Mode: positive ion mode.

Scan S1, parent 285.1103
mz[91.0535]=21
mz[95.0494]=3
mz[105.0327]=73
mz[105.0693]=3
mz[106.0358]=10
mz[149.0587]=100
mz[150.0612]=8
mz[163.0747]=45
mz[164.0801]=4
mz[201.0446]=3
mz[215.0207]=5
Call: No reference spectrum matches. No confident formula. tR 5.6 min.

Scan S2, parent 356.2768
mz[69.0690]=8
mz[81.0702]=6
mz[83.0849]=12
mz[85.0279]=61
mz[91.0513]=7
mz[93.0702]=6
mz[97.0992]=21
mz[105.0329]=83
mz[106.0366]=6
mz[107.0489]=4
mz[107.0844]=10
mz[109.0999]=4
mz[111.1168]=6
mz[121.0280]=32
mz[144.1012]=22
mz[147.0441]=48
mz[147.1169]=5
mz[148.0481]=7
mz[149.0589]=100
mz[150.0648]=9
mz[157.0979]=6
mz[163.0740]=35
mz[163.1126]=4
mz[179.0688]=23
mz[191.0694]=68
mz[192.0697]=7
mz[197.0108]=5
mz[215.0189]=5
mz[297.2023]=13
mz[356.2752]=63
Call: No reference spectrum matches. No confident formula. Precursor loses C3H9N to 297.2023. Fragments with one fitting formula: 111.1168 C8H15+, 83.0849 C6H11+, 69.0690 C5H9+. tR 5.7 min.

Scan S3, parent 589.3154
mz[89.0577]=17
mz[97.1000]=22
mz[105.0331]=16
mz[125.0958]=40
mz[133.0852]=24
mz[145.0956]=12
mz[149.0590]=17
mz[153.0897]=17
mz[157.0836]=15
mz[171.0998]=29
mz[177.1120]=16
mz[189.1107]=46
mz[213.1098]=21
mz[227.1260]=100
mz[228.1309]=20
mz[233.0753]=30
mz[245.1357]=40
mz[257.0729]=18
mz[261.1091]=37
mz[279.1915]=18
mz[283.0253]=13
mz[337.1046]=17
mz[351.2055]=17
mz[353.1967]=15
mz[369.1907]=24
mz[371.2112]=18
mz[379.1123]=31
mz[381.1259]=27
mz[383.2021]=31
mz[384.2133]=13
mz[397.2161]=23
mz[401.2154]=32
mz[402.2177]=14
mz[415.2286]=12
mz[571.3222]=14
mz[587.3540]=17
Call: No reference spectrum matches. No confident formula. tR 5.7 min.

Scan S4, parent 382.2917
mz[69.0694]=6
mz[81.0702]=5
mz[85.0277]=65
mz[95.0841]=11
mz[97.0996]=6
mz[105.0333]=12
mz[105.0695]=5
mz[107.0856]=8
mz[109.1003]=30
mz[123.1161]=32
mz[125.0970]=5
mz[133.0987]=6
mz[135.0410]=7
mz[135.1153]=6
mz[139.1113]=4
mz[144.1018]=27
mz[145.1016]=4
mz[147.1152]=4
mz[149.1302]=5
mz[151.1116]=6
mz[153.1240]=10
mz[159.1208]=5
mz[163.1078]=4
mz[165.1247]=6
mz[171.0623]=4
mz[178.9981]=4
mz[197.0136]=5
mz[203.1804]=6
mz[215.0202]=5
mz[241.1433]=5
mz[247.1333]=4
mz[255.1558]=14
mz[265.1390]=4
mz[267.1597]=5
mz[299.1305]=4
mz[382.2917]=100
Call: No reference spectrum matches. No confident formula. Fragments with one fitting formula: 163.1078 C6H15N2O3+, 69.0694 C5H9+. tR 5.7 min.

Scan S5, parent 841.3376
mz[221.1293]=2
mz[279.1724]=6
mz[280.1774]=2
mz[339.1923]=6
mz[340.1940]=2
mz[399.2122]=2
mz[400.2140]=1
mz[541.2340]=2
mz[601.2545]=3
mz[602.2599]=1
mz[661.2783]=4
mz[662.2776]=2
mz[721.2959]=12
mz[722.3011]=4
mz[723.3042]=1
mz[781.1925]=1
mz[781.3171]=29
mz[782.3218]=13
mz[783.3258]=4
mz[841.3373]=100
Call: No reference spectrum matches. No confident formula. Precursor loses C2H4O2 to 781.3171, C6H12O6 to 661.2783. tR 5.7 min.

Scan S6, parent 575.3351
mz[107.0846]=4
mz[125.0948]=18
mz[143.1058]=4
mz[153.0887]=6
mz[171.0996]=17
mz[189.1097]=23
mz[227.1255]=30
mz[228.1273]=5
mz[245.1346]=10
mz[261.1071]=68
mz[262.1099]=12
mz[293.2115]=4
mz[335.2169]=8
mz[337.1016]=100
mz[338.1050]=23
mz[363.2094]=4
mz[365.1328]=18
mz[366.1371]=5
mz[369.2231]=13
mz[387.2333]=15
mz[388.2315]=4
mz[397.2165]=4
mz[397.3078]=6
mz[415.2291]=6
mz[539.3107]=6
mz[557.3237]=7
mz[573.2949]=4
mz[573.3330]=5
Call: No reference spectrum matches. Formula candidates: C29H48N2NaO8+ 0.41. tR 5.8 min.

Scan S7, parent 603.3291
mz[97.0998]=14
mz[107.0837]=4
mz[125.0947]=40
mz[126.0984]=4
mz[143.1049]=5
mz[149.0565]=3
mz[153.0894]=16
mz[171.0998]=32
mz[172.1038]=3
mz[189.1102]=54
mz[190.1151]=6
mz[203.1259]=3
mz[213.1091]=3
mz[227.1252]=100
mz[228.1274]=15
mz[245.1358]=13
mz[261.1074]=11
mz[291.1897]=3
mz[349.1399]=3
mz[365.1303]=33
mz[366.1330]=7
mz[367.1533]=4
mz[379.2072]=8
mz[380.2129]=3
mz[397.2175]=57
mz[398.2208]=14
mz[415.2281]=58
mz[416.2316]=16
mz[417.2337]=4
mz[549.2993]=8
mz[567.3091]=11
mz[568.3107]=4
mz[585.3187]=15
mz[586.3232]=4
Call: Ion formula probably C30H49O12+. What was isolated is the M+2 isotope of that ion. tR 5.9 min.

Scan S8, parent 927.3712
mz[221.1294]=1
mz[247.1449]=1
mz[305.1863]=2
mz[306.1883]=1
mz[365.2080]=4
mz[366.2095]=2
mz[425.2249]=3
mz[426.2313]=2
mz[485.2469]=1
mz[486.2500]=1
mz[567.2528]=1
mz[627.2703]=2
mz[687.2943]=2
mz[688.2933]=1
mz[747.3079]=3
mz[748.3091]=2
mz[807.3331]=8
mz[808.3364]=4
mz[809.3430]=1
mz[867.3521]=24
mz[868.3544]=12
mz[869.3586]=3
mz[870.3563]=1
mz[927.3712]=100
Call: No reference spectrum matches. No confident formula. Precursor loses C2H4O2 to 867.3521, C6H12O6 to 747.3079. tR 5.9 min.

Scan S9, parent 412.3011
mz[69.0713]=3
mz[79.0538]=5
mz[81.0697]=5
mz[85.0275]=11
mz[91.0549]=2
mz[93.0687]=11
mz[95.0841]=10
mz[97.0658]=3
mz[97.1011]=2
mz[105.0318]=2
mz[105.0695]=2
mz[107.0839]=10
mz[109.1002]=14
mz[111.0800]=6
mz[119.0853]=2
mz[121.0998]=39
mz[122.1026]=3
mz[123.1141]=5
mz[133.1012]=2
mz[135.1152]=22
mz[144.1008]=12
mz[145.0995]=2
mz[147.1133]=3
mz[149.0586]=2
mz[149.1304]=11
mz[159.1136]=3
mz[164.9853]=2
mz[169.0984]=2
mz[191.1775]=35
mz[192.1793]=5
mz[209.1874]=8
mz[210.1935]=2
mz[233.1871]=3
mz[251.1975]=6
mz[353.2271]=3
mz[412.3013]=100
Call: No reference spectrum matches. No confident formula. Fragments with one fitting formula: 97.1011 C7H13+, 69.0713 C5H9+. tR 6.0 min.

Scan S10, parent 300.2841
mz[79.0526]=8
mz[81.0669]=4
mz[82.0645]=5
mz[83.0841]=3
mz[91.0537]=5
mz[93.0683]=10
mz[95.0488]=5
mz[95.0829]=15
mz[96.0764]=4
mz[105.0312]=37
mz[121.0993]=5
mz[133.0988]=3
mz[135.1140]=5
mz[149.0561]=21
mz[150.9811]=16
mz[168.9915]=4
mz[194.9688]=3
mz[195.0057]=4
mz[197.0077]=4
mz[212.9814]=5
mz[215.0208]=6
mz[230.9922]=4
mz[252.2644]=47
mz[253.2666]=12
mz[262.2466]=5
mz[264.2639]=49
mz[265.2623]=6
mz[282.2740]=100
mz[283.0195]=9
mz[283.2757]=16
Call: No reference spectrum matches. No confident formula. Precursor loses H2O to 282.2740, 2 H2O to 264.2639. tR 6.3 min.

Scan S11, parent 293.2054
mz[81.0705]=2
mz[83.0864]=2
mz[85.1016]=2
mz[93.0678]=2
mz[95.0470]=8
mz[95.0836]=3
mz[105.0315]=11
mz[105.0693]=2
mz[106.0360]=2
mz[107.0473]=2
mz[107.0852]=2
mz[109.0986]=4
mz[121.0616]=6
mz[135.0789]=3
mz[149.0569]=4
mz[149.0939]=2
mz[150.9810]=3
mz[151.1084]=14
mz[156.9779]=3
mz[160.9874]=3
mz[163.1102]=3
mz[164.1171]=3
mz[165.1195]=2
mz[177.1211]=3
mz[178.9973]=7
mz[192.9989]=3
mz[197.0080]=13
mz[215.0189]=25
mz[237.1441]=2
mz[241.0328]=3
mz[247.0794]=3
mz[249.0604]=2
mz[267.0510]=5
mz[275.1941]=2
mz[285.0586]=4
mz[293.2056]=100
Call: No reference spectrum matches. No confident formula. Fragments with one fitting formula: 85.1016 C6H13+, 83.0864 C6H11+, 81.0705 C6H9+. tR 6.3 min.

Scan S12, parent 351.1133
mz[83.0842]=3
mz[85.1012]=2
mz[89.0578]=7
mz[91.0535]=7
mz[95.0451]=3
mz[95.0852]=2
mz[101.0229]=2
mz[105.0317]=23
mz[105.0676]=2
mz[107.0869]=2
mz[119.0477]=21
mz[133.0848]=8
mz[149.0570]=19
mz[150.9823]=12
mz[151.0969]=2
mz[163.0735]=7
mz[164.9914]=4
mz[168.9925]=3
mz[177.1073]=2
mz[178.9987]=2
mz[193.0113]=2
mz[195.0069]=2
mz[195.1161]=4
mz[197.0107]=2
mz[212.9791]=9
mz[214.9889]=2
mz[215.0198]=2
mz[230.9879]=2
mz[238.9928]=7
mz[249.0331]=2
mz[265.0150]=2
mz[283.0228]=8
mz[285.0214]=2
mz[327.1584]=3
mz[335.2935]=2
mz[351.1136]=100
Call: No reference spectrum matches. No confident formula. Fragments with one fitting formula: 107.0869 C8H11+, 85.1012 C6H13+. tR 6.4 min.

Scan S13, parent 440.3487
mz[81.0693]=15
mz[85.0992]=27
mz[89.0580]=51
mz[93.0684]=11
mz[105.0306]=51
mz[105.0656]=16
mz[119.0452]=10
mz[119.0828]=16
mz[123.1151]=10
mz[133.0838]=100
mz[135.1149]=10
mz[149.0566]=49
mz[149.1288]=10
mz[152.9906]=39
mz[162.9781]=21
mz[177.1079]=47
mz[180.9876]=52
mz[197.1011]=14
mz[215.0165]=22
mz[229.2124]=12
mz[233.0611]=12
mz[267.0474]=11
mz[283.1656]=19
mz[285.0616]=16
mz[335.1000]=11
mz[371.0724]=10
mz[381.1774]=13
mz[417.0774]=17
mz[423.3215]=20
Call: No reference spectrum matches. No confident formula. Precursor loses NH3 to 423.3215. Fragments with one fitting formula: 105.0656 C3H9N2O2+. tR 6.4 min.

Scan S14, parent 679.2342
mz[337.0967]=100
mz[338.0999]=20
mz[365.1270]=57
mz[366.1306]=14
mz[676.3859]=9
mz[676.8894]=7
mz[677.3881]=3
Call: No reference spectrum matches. Formula candidates: C43H35O8+ 0.13. tR 6.6 min.

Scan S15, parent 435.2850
mz[83.0468]=3
mz[89.0580]=23
mz[101.0942]=10
mz[105.0313]=8
mz[107.0685]=8
mz[111.0411]=15
mz[113.0591]=4
mz[127.0729]=5 C5H12NaO2+
mz[145.1199]=12
mz[149.0568]=7
mz[155.0669]=100 C3H11N2O5+
mz[156.0701]=9
mz[157.0819]=21
mz[158.0869]=5
mz[163.0705]=5
mz[163.1284]=16
mz[173.0771]=15
mz[217.1024]=11
mz[255.1496]=4
mz[261.1298]=6
mz[266.2785]=7
mz[317.1877]=9
mz[380.3067]=3
Call: Ion formula probably C22H40N2NaO5+. Another ion of the same compound would help confirm this. Confidence 0.51. tR 6.7 min.

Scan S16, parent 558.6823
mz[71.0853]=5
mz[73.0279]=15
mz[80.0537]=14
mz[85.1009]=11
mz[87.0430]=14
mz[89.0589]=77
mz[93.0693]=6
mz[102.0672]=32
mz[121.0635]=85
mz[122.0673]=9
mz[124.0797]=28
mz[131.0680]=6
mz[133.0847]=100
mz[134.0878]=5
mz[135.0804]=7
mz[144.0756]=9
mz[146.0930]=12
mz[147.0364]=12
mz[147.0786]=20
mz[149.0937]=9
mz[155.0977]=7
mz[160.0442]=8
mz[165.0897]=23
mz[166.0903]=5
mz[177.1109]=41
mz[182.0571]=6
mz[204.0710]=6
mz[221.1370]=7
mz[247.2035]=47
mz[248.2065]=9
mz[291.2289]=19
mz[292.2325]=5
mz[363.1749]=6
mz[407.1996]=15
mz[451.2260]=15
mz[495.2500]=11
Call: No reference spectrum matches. No confident formula. Fragments with one fitting formula: 89.0589 C4H9O2+, 85.1009 C6H13+, 73.0279 C3H5O2+, 71.0853 C5H11+. tR 6.9 min.

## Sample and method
Organism or sample type: Homo sapiens
MS platform: maXis
Preparation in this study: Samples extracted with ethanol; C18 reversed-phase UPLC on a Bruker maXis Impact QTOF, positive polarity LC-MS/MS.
Material: feces
Clinical group: healthy late preterm infant
Method: C18 RP-UPLC maXis Impact positive mode
